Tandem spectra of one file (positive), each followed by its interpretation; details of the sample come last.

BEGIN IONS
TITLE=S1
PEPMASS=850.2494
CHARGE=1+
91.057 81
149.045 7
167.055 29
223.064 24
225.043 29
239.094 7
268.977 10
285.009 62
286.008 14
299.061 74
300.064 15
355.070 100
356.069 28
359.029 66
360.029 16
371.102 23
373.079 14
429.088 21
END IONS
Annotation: Likely siloxane background ion. It comes off at 11.6 min.

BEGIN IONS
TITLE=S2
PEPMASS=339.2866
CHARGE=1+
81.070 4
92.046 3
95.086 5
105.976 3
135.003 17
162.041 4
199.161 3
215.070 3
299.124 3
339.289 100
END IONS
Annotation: Tentative composition C19H40NaO3+. It comes off at 11.7 min.

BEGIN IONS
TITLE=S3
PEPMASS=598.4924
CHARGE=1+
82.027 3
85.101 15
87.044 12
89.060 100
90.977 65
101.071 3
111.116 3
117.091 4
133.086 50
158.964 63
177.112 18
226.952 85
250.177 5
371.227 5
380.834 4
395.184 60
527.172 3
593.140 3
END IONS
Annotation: Small ions: 133.086 C6H13O3+, 89.060 C4H9O2+, 87.044 C4H7O2+, 85.101 C6H13+. It comes off at 11.6 min.

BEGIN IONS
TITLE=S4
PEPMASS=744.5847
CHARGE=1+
83.086 6 C6H11+
85.101 20 C6H13+
87.044 20 C4H7O2+
89.060 100 C4H9O2+
90.977 3
117.091 6 C6H13O2+
131.034 17 C5H7O4+
133.086 50 C6H13O3+
177.112 17 C8H17O4+
208.103 3
226.952 7
385.178 4
488.506 3
END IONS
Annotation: Tentatively CCCCCCCCCCCCCCCCOCCOCCOCCOCCOCCOCCOCCOCCOCCOCCOCCO or a related isomer (C38H78O12, [M+NH4]+). Class: Organooxygen compounds. It comes off at 11.8 min.
Chance of each structure for C38H78O12 [M+NH4]+: CCCCCCCCCCCCCCCCOCCOCCOCCOCCOCCOCCOCCOCCOCCOCCOCCO, p=0.61; none of these, p=0.39

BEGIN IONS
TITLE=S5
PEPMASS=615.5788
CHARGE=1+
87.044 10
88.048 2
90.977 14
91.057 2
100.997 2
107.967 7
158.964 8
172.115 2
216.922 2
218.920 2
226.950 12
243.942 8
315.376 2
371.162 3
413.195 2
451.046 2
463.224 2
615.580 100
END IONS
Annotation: Likely inorganic or metal-containing ion. It comes off at 11.5 min.

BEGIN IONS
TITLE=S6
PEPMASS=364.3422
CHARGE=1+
82.065 7
83.086 2
85.101 17 C6H13+
86.105 1
89.060 100
90.063 5
90.977 7
97.101 2
100.076 3
107.070 5 C4H11O3+
111.117 2
133.086 28
134.089 2
151.097 72 C6H15O4+
152.100 5
158.964 3
347.316 14 C20H43O4+ (NH3 lost)
348.319 4
END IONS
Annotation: Tentatively 2-[2-(2-tetradecoxyethoxy)ethoxy]ethanol, CCCCCCCCCCCCCCOCCOCCOCCO or a related isomer (C20H42O4, [M+NH4]+). Class: Organooxygen compounds. It comes off at 11.4 min.
Chance of each structure for C20H42O4 [M+NH4]+: 2-[2-(2-tetradecoxyethoxy)ethoxy]ethanol, CCCCCCCCCCCCCCOCCOCCOCCO, p=0.61; none of these, p=0.39

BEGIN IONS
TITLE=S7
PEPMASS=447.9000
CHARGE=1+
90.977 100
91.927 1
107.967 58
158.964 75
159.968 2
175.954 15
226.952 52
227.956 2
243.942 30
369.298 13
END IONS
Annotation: Likely inorganic or metal-containing ion. It comes off at 11.8 min.

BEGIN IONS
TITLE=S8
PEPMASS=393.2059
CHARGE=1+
89.042 4
89.060 2
90.977 2
116.053 72 C5H10NS+
117.057 5
128.143 3
130.069 2
142.938 1
156.138 2
172.115 100 C9H18NS+
173.119 11
204.088 22 C9H18NS2+
205.091 4
393.210 2 precursor
END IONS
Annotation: Likely formula C18H36N2OS3 ([M+H]+, ion C18H37N2OS3+). It comes off at 11.4 min.
Chance of each structure for C18H36N2OS3 [M+H]+: CCCCN(CCCC)C(=O)SSC(=S)N(CCCC)CCCC (in silico), p=0.10; CCCCN(CCCC)C(=S)S(=O)C(=S)N(CCCC)CCCC (in silico), p=0.05; none of these, p=0.85

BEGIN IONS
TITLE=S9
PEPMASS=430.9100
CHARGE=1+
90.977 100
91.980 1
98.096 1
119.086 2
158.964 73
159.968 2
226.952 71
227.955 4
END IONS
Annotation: Likely inorganic or metal-containing ion. It comes off at 11.7 min.

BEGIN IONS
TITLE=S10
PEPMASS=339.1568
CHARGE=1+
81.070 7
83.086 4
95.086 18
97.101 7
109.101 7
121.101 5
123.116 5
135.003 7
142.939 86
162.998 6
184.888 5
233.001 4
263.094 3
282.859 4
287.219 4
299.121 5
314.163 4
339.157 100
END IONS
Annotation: Small ions: 123.116 C9H15+, 121.101 C9H13+, 109.101 C8H13+, 97.101 C7H13+, 95.086 C7H11+, 81.070 C6H9+. It comes off at 11.4 min.

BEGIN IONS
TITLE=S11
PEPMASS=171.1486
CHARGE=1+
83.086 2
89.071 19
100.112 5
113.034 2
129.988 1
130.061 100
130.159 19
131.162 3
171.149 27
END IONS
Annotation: Tentative composition C9H19N2O+. Much of the strong signal is not assigned to this ion. It comes off at 11.8 min.

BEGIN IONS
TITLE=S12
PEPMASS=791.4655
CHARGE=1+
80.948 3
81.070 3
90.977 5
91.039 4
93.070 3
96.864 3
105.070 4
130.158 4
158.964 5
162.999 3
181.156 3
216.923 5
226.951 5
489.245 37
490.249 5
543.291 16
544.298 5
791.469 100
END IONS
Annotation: Small ions: 130.158 C8H20N+, 105.070 C8H9+, 93.070 C7H9+, 91.039 C3H7O3+, 81.070 C6H9+. It comes off at 11.5 min.

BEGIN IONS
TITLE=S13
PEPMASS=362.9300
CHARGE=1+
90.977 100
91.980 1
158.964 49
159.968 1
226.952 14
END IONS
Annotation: Reads as salt cluster ion (C2H9O10SNa6+). It comes off at 11.7 min.

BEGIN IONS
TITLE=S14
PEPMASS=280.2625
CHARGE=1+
81.070 91 C6H9+
83.086 50 C6H11+
93.070 24 C7H9+
95.086 100 C7H11+
97.101 35 C7H13+
100.076 21 C5H10NO+
107.086 21 C8H11+
109.101 63 C8H13+
119.086 29 C9H11+
121.101 33 C9H13+
123.117 34 C9H15+
133.101 33 C10H13+
147.117 24 C11H15+
175.148 22
245.226 70 C18H29+ (H2O + NH3 lost)
263.236 61 C18H31O+ (NH3 lost)
264.241 20
280.263 45 precursor
END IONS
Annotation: Probably FA 18:2 amide, C18H33NO, as [M+H]+. It comes off at 11.4 min.

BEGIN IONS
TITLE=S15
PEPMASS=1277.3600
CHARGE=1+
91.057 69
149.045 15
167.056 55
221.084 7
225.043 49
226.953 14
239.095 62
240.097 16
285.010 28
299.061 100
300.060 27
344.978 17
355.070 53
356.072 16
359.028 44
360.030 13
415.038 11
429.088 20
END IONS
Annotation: Likely siloxane background ion. It comes off at 11.7 min.

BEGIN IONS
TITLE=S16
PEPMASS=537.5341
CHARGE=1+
129.988 1
254.248 1
281.295 31 C18H37N2+
282.278 100 C18H36NO+
283.282 22
299.305 25 C18H39N2O+
300.308 6
310.309 1
537.535 6 precursor
END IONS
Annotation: Tentatively N-[2-(hexadecanoylamino)ethyl]hexadecanamide, CCCCCCCCCCCCCCCC(=O)NCCNC(=O)CCCCCCCCCCCCCCC or a related isomer (C34H68N2O2, [M+H]+). Class: Fatty Acyls. It comes off at 11.5 min.
Chance of each structure for C34H68N2O2 [M+H]+: N-[2-(hexadecanoylamino)ethyl]hexadecanamide, CCCCCCCCCCCCCCCC(=O)NCCNC(=O)CCCCCCCCCCCCCCC, p=0.68; none of these, p=0.32

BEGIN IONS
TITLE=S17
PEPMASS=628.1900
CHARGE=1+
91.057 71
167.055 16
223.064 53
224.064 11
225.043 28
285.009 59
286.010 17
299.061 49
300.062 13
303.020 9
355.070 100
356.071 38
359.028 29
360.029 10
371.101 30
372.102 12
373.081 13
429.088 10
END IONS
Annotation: Likely siloxane background ion. It comes off at 11.5 min.

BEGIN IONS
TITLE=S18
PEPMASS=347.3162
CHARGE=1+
83.086 2
85.101 18 C6H13+
85.937 2
89.060 100
90.063 3
107.070 7 C4H11O3+
133.086 16
151.096 30 C6H15O4+
152.100 2
161.042 2
175.057 2
269.848 2
END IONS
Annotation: [M+H]+ of C20H42O4; probably 2-[2-(2-tetradecoxyethoxy)ethoxy]ethanol, CCCCCCCCCCCCCCOCCOCCOCCO or a near isomer. Class: Organooxygen compounds. It comes off at 11.4 min.
Chance of each structure for C20H42O4 [M+H]+: 2-[2-(2-tetradecoxyethoxy)ethoxy]ethanol, CCCCCCCCCCCCCCOCCOCCOCCO, p=0.72; none of these, p=0.28

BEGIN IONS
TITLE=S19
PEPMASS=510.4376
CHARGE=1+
80.948 8
85.101 8 C6H13+
89.060 100
90.977 9
97.101 7 C7H13+
128.114 5
133.086 42
145.175 6
154.187 5
156.908 5
177.112 9
267.149 6
283.175 20 C12H27O7+
313.372 7
320.165 7
327.135 6
385.183 17
470.161 6
END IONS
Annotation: Likely formula C27H56O7 ([M+NH4]+, ion C27H60NO7+). A better scan would help confirm this. It comes off at 11.6 min.
Chance of each structure for C27H56O7 [M+NH4]+: CCCCCCCCCCCCCCCOCCOCCOCCOCCOCCOCCO, p=0.41; none of these, p=0.59

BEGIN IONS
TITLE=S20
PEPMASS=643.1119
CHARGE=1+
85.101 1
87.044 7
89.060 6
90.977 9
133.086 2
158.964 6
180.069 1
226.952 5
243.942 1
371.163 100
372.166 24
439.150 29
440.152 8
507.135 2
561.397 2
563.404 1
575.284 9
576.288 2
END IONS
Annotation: Small ions: 89.060 C4H9O2+, 87.044 C4H7O2+. It comes off at 11.4 min.

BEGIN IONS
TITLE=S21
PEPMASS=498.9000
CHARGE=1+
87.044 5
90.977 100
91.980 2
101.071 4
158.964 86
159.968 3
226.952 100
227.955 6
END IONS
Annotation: Reads as salt cluster ion (C7H3O10F6Na6+). It comes off at 11.5 min.

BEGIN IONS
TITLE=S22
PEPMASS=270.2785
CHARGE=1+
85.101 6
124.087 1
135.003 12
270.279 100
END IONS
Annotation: The ion is C17H36NO+. A better scan would help confirm this. It comes off at 11.6 min.

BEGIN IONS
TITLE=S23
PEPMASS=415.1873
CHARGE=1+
116.053 100 C5H10NS+
117.056 5
119.086 19 C9H11+
120.089 1
135.080 1
172.116 92 C9H18NS+
173.119 11
243.072 4
243.742 1
300.141 2
374.163 5
415.188 64 precursor
END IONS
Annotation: Likely formula C18H36N2OS3 ([M+Na]+, ion C18H36N2NaOS3+). Another ion of the same compound would help confirm this. It comes off at 11.4 min.

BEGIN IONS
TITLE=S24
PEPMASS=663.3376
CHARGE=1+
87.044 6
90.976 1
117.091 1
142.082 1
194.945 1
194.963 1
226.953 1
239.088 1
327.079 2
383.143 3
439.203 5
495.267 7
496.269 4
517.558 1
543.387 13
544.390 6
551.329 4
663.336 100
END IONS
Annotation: Small ions: 117.091 C6H13O2+, 87.044 C4H7O2+. It comes off at 11.4 min.

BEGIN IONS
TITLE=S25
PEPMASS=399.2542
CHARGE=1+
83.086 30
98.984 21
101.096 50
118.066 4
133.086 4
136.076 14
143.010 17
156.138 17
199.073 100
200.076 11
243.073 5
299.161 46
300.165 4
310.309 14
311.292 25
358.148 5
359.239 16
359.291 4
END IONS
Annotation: Small ions: 156.138 C9H18NO+, 136.076 C8H10NO+, 101.096 C6H13O+, 83.086 C6H11+. It comes off at 11.4 min.

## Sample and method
Source given for the study: environmental samples
Instrument: Q Exactive
Preparation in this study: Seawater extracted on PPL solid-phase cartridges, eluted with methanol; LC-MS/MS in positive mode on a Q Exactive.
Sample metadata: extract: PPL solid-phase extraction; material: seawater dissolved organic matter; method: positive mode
Data set: Marine DOM Hawaii K-Bay Survey
Repository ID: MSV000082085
